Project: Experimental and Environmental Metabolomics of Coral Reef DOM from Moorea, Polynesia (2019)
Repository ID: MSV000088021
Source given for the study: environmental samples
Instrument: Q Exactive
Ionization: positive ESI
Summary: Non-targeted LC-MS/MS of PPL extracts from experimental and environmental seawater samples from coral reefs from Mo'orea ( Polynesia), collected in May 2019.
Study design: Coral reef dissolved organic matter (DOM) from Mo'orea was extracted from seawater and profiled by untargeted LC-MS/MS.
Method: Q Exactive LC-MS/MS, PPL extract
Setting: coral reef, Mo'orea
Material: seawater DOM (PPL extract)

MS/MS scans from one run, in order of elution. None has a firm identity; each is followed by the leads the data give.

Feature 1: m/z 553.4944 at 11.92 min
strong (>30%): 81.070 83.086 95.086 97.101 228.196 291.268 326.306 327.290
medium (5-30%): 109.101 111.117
Formula candidates: C33H65N2O4+ (96% of fragment height). The first would be C33H64N2O4 as [M+H]+. By mass alone: 97.101 C7H13+, 95.086 C7H11+, 83.086 C6H11+.

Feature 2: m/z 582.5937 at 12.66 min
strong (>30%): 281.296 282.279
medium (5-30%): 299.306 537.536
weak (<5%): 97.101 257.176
Main product ions: 299.306 C18H39N2O+, 282.279 C18H36NO+, 281.296 C18H37N2+. [M+NH4]+ of C36H72N2O2; a weak lead is N-[2-(hexadecanoylamino)ethyl]octadecanamide, CCCCCCCCCCCCCCCCCC(=O)NCCNC(=O)CCCCCCCCCCCCCCC or something close to it. (p = 0.50).
Possible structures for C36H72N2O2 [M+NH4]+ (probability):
- N-[2-(hexadecanoylamino)ethyl]octadecanamide, CCCCCCCCCCCCCCCCCC(=O)NCCNC(=O)CCCCCCCCCCCCCCC (38%)
- something else (62%)

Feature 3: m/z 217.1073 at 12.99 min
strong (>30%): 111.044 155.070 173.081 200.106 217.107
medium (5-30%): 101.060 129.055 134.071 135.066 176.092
Likely formula C10H16O5 ([M+H]+, ion C10H17O5+). (p = 0.77)

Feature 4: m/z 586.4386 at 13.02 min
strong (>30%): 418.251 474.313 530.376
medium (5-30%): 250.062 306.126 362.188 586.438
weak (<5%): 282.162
Likely formula C36H60NO3P ([M+H]+, ion C36H61NO3P+). Class: Benzene and substituted derivatives. (p = 0.82).
Possible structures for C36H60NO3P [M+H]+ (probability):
- CCCCN(CCCC)P(=O)(Oc1ccc(C(C)(C)C)cc1C(C)(C)C)Oc1ccc(C(C)(C)C)cc1C(C)(C)C (in silico) (11%)
- CC(C)(C)c1cc(C(C)(C)C)c(OP(N)(=O)Oc2c(C(C)(C)C)cc(C(C)(C)C)cc2C(C)(C)C)c(C(C)(C)C)c1 (in silico) (3%)
- something else (86%)

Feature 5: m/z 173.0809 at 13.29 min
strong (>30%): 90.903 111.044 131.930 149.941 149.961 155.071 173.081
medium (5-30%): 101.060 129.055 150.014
Peaks explained: 155.071 C8H11O3+, 129.055 C6H9O3+, 111.044 C6H7O2+, 101.060 C5H9O2+. Ion formula probably C8H13O4+. Possibly formed in the source. Some main peaks are unassigned, so the spectrum may be mixed.
